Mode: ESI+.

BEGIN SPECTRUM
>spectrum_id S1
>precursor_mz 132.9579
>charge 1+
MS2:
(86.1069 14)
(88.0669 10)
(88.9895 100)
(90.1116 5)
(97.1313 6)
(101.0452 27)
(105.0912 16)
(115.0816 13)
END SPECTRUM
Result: Likely inorganic or metal-containing ion. A better scan would help confirm this. RT 462 s.

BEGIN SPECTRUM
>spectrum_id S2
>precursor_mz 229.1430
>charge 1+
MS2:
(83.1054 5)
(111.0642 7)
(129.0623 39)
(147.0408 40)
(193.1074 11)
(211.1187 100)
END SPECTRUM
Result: Ion formula probably C12H21O4+. A better scan would help confirm this. Some main peaks are unassigned, so the spectrum may be mixed. RT 464 s.

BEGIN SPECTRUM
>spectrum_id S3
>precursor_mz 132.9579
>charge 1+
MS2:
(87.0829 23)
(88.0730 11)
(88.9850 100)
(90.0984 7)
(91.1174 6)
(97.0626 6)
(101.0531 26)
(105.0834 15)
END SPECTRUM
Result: Likely inorganic or metal-containing ion. A better scan would help confirm this. RT 463 s.

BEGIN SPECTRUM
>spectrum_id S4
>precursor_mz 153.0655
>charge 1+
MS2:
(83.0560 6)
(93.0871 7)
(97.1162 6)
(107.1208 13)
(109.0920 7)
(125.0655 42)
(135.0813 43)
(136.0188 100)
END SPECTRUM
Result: Ion formula probably C7H9N2O2+. A better scan would help confirm this. Some main peaks are unassigned, so the spectrum may be mixed. RT 463 s.

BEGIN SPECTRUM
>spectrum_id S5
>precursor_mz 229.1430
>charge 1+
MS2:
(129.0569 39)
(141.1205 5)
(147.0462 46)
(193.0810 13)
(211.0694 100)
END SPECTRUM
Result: Ion formula probably C12H21O4+. A better scan would help confirm this. Some main peaks are unassigned, so the spectrum may be mixed. RT 463 s.

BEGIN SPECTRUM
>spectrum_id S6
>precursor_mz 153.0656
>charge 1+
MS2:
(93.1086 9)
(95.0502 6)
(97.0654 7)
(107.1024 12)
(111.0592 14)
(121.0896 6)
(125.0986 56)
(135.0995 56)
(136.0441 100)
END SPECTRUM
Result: Ion formula C7H9N2O2+; adduct and structure open. A better scan would help confirm this. Some main peaks are unassigned, so the spectrum may be mixed. RT 462 s.

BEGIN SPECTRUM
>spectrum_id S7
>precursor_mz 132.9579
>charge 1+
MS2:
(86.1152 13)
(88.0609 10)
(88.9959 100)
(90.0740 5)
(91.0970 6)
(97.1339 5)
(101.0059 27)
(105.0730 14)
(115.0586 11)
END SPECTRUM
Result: Likely inorganic or metal-containing ion. A better scan would help confirm this. RT 464 s.

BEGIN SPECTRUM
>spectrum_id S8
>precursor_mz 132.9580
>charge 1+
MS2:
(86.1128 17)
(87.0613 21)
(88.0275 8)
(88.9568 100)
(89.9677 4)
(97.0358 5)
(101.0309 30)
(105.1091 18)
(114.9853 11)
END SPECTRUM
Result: Likely inorganic or metal-containing ion. A better scan would help confirm this. RT 467 s.

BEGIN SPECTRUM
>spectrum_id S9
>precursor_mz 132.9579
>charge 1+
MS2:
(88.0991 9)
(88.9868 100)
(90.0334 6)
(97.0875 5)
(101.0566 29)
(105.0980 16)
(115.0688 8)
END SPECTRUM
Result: Likely inorganic or metal-containing ion. A better scan would help confirm this. RT 466 s.

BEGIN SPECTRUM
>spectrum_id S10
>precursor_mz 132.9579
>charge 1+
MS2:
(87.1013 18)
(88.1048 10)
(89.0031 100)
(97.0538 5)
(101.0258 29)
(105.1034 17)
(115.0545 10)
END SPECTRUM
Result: Likely inorganic or metal-containing ion. A better scan would help confirm this. RT 465 s.

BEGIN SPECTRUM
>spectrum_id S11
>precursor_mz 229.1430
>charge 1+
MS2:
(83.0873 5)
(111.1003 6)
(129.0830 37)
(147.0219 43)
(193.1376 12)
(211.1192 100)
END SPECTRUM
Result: Ion formula probably C12H21O4+. A better scan would help confirm this. Some main peaks are unassigned, so the spectrum may be mixed. RT 465 s.

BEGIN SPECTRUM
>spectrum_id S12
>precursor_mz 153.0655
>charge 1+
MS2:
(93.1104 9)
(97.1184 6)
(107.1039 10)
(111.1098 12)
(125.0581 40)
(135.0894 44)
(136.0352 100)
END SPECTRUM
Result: Ion formula probably C7H9N2O2+. RT 464 s.

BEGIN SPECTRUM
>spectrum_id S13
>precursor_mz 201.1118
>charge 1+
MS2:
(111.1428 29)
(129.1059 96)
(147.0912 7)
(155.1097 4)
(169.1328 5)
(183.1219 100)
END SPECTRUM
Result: Ion formula probably C10H17O4+. A better scan would help confirm this. Some main peaks are unassigned, so the spectrum may be mixed. RT 464 s.

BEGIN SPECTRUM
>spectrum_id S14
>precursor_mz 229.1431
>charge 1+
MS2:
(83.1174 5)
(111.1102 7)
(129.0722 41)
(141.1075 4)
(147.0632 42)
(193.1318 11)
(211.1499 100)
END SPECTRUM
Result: Ion formula probably C12H21O4+. A better scan would help confirm this. Some main peaks are unassigned, so the spectrum may be mixed. RT 468 s.

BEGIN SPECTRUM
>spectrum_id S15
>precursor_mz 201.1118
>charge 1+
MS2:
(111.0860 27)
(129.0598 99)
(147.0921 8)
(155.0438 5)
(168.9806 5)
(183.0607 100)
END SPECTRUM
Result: Ion formula probably C10H17O4+. A better scan would help confirm this. Some main peaks are unassigned, so the spectrum may be mixed. RT 463 s.

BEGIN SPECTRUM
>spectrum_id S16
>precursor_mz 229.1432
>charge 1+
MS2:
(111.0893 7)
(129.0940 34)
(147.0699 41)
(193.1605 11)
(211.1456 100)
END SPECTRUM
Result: Ion formula C12H21O4+; adduct and structure open. A better scan would help confirm this. Some main peaks are unassigned, so the spectrum may be mixed. RT 467 s.

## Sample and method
Acquired on: LTQ Orbitrap Velos (Thermo Scientific)
Sample: run type: pooled QC
Title: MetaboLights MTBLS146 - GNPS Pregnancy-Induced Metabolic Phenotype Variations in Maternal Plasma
Keywords: Homo sapiens
